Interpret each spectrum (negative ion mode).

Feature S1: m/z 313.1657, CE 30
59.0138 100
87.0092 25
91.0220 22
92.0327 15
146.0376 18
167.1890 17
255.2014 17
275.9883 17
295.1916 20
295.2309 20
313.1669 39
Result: Tentative composition C16H25O6-. A better scan would help confirm this. Confidence 0.87. The spectrum may be mixed. It comes off at 13.5 min.
Peaks: 59.0138 C2H3O2-; 87.0092 C3H3O3-; 146.0376 C9H6O2-•; 313.1669 precursor

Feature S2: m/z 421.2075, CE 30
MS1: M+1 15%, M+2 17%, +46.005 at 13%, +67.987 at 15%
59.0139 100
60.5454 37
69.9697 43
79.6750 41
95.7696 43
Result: Tentative composition C19H33O10-. A better scan would help confirm this. Much of the strong signal is not assigned to this ion. It comes off at 13.4 min.

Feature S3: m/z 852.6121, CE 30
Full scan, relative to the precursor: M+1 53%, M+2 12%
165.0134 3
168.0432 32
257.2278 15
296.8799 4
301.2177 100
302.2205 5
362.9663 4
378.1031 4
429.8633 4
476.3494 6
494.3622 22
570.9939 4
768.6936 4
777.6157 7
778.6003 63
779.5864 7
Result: Tentative composition C48H87NO9P-. It comes off at 13.5 min.
Peaks: 168.0432 C4H11NO4P-; 257.2278 C19H29-; 301.2177 C20H29O2-; 494.3622 C25H53NO6P-; 777.6157 C47H86O6P-

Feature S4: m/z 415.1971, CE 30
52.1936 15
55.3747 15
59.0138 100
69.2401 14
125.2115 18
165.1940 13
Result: Ion formula C20H31O9-; adduct and structure open. A better scan would help confirm this. Confidence 0.96. The spectrum may be mixed. It comes off at 13.5 min.
Peaks: 59.0138 C2H3O2-

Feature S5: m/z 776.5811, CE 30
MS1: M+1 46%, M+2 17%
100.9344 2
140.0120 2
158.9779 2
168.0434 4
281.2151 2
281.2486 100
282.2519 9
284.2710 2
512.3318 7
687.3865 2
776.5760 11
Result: Likely formula C42H84NO9P ([M-H]-, ion C42H83NO9P-). Likely class: Glycerophospholipids. Confidence 0.75. It comes off at 13.5 min.
Peaks: 281.2486 C18H33O2-; 776.5760 precursor

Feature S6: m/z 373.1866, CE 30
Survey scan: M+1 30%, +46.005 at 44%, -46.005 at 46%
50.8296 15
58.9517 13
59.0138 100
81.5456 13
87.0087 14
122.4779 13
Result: Ion formula C18H29O8-; adduct and structure open. Confidence 0.91. It comes off at 13.4 min.
Peaks: 59.0138 C2H3O2-; 87.0087 C3H3O3-

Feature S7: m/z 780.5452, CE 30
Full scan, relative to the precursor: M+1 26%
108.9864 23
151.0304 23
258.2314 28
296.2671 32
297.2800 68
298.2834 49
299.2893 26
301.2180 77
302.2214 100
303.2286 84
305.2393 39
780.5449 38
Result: Tentative composition C44H77NO8P-. The selected precursor is its M+2 isotope peak. It comes off at 13.5 min.

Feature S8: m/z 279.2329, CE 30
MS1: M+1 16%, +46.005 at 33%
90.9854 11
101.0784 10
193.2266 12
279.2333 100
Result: Tentative composition C18H31O2-. A better scan would help confirm this. It comes off at 13.5 min.

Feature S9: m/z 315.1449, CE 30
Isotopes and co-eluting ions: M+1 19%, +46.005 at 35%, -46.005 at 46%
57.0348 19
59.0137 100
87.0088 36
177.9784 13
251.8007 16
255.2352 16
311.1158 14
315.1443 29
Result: Ion formula C15H23O7-; adduct and structure open. A better scan would help confirm this. Confidence 0.93. It comes off at 13.4 min.
Peaks: 57.0348 C3H5O-; 59.0137 C2H3O2-; 87.0088 C3H3O3-; 315.1443 precursor

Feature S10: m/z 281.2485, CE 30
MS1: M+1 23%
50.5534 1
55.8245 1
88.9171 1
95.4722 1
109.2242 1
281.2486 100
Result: Tentative composition C18H33O2-. A better scan would help confirm this. It comes off at 13.5 min.

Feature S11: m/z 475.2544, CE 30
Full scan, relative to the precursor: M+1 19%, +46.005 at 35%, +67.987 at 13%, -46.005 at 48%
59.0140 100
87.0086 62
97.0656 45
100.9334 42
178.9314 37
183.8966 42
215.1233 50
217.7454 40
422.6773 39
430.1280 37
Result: Ion formula C23H39O10-; adduct and structure open. A better scan would help confirm this. Much of the strong signal is not assigned to this ion. It comes off at 13.5 min.

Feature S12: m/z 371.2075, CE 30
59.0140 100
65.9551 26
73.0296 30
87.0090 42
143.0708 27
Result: Tentative composition C19H31O7-. Confidence 0.86. The spectrum may be mixed. It comes off at 13.5 min.
Peaks: 59.0140 C2H3O2-; 73.0296 C3H5O2-; 87.0090 C3H3O3-; 143.0708 C7H11O3-

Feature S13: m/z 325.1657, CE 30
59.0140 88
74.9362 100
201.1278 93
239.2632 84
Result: Tentative composition C17H25O6-. This ion alone may not settle the call. The spectrum may be mixed. It comes off at 13.5 min.

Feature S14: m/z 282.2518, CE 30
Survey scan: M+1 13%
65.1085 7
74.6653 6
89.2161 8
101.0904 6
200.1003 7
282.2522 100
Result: Tentative composition C18H33O2-. The selected precursor is its M+1 isotope peak. It comes off at 13.5 min.

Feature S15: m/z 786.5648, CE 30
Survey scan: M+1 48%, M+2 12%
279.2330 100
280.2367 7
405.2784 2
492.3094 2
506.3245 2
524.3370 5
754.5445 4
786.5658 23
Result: Likely formula C43H82NO9P ([M-H]-, ion C43H81NO9P-). Likely class: Glycerophospholipids. Confidence 0.72. It comes off at 13.4 min.
Peaks: 279.2330 C18H31O2-; 524.3370 C25H51NO8P-; 786.5658 precursor

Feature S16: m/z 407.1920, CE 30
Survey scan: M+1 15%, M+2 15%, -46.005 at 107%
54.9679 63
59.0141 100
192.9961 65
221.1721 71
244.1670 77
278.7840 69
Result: Ion formula C18H31O10-; adduct and structure open. A better scan would help confirm this. Much of the strong signal is not assigned to this ion. It comes off at 13.5 min.

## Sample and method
Species: Caenorhabditis elegans
MS platform: Thermo Orbitrap ID-X Tribrid
Genotype: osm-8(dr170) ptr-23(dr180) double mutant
Time: day 1 adult
Medium: NGM plates with OP50, 51 mM NaCl
Material: whole worms (day 1 adults)
Method: negative mode lipidomics, C18
Run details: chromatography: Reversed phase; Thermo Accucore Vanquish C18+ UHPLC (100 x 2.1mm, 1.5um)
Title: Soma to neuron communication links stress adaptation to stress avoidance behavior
